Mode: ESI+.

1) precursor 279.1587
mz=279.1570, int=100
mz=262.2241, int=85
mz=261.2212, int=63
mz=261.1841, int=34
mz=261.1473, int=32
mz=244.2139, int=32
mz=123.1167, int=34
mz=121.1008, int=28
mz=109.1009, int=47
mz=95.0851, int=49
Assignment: Composition C16H23O4+; not identified further. Observed at 409 s.
Peak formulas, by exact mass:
- m/z 279.1570 precursor
- m/z 123.1167 C9H15+
- m/z 121.1008 C9H13+
- m/z 109.1009 C8H13+
- m/z 95.0851 C7H11+

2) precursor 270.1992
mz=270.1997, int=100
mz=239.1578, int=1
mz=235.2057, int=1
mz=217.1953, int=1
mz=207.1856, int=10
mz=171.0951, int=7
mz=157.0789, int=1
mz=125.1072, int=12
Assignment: Tentative composition C14H28N3S+. Observed at 411 s.
Peak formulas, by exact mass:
- m/z 270.1997 precursor
- m/z 239.1578 C13H23N2S+ loss of CH5N
- m/z 207.1856 C13H23N2+ loss of CH5NS
- m/z 171.0951 C8H15N2S+ loss of C6H13N
- m/z 157.0789 C7H13N2S+
- m/z 125.1072 C7H13N2+

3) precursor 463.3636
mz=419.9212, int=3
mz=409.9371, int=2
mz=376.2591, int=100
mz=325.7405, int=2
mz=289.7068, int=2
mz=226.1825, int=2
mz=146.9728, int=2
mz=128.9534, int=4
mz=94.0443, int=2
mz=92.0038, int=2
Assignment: Formula candidates: C26H47N4O3+, score 0.09. Observed at 425 s.

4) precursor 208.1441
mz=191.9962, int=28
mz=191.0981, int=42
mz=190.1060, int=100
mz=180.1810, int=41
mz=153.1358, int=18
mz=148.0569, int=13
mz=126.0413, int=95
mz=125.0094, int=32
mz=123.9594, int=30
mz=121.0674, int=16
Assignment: Tentative composition C11H18N3O+. A better scan would help confirm this. Much of the strong signal is not assigned to this ion. Observed at 454 s.

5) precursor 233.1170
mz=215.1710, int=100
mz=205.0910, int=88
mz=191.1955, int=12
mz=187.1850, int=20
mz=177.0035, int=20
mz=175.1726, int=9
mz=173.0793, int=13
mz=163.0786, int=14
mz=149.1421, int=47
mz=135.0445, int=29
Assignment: Composition C14H17O3+; not identified further. A better scan would help confirm this. Much of the strong signal is not assigned to this ion. Observed at 478 s.

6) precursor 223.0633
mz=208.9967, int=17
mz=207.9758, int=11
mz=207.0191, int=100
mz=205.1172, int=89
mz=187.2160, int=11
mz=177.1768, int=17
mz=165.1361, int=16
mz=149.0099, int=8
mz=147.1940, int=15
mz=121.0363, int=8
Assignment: Likely siloxane background ion. A better scan would help confirm this. Observed at 491 s.

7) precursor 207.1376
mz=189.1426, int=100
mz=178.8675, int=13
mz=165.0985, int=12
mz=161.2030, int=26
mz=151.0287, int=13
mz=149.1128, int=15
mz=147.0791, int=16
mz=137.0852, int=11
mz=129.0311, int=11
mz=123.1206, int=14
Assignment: Composition C13H19O2+; not identified further. A better scan would help confirm this. Much of the strong signal is not assigned to this ion. Observed at 494 s.

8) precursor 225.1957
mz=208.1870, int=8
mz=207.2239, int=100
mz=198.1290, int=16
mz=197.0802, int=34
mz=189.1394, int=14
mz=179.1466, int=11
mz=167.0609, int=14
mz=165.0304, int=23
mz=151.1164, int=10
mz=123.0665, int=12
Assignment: Unknown. Observed at 516 s.

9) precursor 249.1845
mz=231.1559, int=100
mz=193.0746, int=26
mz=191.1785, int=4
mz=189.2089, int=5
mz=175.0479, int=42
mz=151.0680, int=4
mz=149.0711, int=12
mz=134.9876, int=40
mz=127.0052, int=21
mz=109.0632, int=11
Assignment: Composition C16H25O2+; not identified further. A better scan would help confirm this. Much of the strong signal is not assigned to this ion. Observed at 520 s.

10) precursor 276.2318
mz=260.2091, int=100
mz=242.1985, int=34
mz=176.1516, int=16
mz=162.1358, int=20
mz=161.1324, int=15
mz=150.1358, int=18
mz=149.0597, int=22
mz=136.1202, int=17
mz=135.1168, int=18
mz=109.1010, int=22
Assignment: Composition C18H30NO+; not identified further. A better scan would help confirm this. Much of the strong signal is not assigned to this ion. Observed at 526 s.

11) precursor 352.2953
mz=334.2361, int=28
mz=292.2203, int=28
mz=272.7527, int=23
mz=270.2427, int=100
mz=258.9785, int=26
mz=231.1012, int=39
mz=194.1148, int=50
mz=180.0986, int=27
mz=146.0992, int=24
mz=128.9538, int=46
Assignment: Tentative composition C20H38N3O2+. A better scan would help confirm this. Observed at 528 s.

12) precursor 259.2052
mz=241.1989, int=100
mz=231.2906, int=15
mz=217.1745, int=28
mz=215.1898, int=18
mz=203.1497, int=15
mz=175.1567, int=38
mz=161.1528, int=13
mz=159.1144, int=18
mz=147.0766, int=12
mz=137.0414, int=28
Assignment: Tentative composition C18H27O+. Much of the strong signal is not assigned to this ion. Observed at 534 s.

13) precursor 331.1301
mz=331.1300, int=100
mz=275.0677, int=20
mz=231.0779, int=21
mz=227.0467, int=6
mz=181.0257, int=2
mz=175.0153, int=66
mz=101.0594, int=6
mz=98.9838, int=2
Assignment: Tentative composition C15H24O6P+. Observed at 548 s.
Peak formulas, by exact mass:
- m/z 331.1300 precursor
- m/z 275.0677 C11H16O6P+ loss of C4H8
- m/z 231.0779 C10H16O4P+
- m/z 227.0467 C10H12O4P+
- m/z 175.0153 C6H8O4P+
- m/z 101.0594 C5H9O2+
Ranked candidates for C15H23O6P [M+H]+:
- 0.15 CCCCOP(=O)(OCC1(CO)COC1)Oc1ccccc1 (in silico)
- 0.85 not listed

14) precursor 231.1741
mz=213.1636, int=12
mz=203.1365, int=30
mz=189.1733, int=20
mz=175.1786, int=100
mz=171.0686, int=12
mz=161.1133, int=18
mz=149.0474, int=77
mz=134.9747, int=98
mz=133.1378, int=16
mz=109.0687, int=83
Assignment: Composition C16H23O+; not identified further. A better scan would help confirm this. Much of the strong signal is not assigned to this ion. Observed at 565 s.

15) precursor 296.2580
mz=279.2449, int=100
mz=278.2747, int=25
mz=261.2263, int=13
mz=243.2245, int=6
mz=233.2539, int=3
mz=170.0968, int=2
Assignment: Composition C18H34NO2+; not identified further. A better scan would help confirm this. Much of the strong signal is not assigned to this ion. Observed at 573 s.

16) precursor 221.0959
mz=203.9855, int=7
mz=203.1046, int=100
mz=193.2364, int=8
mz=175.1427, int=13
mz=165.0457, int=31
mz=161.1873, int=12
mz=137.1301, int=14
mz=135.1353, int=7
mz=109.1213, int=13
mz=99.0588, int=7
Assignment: Composition C16H13O+; not identified further. A better scan would help confirm this. Much of the strong signal is not assigned to this ion. Observed at 576 s.

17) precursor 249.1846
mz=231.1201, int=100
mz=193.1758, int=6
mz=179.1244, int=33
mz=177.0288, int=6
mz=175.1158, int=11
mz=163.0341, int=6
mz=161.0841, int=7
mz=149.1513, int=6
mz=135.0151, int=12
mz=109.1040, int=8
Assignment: Composition C16H25O2+; not identified further. A better scan would help confirm this. Much of the strong signal is not assigned to this ion. Observed at 580 s.

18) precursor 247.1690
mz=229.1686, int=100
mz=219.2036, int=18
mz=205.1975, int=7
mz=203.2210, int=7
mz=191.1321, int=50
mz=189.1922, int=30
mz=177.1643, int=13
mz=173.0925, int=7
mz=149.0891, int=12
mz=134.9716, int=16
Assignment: Composition C16H23O2+; not identified further. A better scan would help confirm this. Much of the strong signal is not assigned to this ion. Observed at 589 s.

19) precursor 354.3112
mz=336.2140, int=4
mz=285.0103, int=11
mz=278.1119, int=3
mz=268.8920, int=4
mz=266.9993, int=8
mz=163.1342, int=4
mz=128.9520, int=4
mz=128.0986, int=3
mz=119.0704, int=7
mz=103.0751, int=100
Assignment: Likely siloxane background ion. A better scan would help confirm this. Observed at 589 s.

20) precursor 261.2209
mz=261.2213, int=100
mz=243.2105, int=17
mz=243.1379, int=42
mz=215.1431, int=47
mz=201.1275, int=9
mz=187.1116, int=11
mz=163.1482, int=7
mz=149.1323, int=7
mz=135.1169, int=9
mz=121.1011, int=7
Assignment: Composition C18H29O+; not identified further. Observed at 592 s.

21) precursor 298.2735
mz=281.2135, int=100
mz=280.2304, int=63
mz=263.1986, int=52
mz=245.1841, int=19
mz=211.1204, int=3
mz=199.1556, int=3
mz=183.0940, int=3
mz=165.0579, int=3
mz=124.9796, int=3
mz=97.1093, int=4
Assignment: Tentative composition C18H36NO2+. Much of the strong signal is not assigned to this ion. Observed at 601 s.

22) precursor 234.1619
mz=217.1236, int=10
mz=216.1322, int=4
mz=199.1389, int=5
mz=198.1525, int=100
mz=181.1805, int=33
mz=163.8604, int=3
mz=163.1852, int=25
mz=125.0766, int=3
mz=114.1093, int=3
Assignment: Tentative composition C12H25ClNO+. A better scan would help confirm this. Much of the strong signal is not assigned to this ion. Observed at 617 s.

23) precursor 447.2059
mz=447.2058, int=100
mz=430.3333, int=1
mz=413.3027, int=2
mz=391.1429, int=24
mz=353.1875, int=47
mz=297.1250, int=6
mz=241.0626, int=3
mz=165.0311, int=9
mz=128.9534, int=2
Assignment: Precursor loses C4H8 to 391.1429. Formula candidates: C21H37O6P2+, score 0.15. Observed at 618 s.

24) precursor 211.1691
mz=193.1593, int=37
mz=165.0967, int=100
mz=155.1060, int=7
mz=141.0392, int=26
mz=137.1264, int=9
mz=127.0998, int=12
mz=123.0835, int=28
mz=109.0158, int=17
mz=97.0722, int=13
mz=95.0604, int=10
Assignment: Tentative composition C13H23O2+. Much of the strong signal is not assigned to this ion. Observed at 624 s.

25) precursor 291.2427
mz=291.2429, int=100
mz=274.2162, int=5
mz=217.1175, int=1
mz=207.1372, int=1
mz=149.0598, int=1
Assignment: Ion C18H31N2O+, likely [M+H]+ of C18H30N2O; structure open. A better scan would help confirm this. Observed at 624 s.
Peak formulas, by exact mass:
- m/z 291.2429 precursor
- m/z 274.2162 C18H28NO+ loss of NH3

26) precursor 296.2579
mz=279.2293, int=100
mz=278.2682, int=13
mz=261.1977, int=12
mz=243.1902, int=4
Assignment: Tentative composition C18H34NO2+. Observed at 633 s.

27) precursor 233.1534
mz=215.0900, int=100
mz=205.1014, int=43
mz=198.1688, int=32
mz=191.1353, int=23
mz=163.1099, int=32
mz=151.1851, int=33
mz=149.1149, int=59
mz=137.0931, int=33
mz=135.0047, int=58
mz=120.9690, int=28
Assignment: Composition C15H21O2+; not identified further. A better scan would help confirm this. Much of the strong signal is not assigned to this ion. Observed at 637 s.

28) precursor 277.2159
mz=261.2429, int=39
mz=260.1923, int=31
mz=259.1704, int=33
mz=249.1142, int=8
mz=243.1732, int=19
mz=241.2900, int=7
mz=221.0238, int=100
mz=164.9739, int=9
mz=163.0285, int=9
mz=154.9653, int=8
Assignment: Composition C18H29O2+; not identified further. A better scan would help confirm this. Much of the strong signal is not assigned to this ion. Observed at 648 s.

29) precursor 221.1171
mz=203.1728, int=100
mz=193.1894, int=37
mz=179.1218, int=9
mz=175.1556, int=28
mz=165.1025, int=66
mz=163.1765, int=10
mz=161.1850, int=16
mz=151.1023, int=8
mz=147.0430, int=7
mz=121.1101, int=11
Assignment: Composition C13H17O3+; not identified further. A better scan would help confirm this. Much of the strong signal is not assigned to this ion. Observed at 653 s.

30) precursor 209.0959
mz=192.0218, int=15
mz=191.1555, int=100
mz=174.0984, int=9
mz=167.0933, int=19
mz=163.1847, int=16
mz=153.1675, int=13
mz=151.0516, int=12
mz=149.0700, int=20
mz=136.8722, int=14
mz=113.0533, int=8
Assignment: Composition C15H13O+; not identified further. A better scan would help confirm this. Much of the strong signal is not assigned to this ion. Observed at 655 s.

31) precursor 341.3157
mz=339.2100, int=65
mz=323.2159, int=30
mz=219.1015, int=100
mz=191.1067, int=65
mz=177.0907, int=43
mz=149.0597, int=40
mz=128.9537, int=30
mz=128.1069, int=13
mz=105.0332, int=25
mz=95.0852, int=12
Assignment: By mass alone: 128.1069 C7H14NO+, 95.0852 C7H11+. Observed at 655 s.

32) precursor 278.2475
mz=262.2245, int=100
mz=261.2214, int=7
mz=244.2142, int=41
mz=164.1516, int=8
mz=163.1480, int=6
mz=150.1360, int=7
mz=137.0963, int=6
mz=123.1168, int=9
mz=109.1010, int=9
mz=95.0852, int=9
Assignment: Composition C18H32NO+; not identified further. A better scan would help confirm this. Much of the strong signal is not assigned to this ion. Observed at 657 s.

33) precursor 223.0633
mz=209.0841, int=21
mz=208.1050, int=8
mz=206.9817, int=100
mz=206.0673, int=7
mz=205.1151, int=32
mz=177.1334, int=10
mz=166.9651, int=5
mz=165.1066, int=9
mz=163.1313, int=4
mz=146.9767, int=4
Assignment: Likely siloxane background ion. A better scan would help confirm this. Observed at 668 s.

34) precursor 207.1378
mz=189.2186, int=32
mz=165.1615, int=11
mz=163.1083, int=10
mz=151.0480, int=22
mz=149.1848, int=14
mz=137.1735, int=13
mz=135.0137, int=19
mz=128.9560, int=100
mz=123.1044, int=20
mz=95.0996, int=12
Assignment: Composition C13H19O2+; not identified further. A better scan would help confirm this. Much of the strong signal is not assigned to this ion. Observed at 669 s.

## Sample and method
Source: Homo sapiens
Acquired on: LTQ Orbitrap Velos
Run details: time: 18 hours; treatment: MERS-CoV delta4b mutant infection; method: lipidomics, positive mode; material: Calu-3 2B4 cells
Dataset: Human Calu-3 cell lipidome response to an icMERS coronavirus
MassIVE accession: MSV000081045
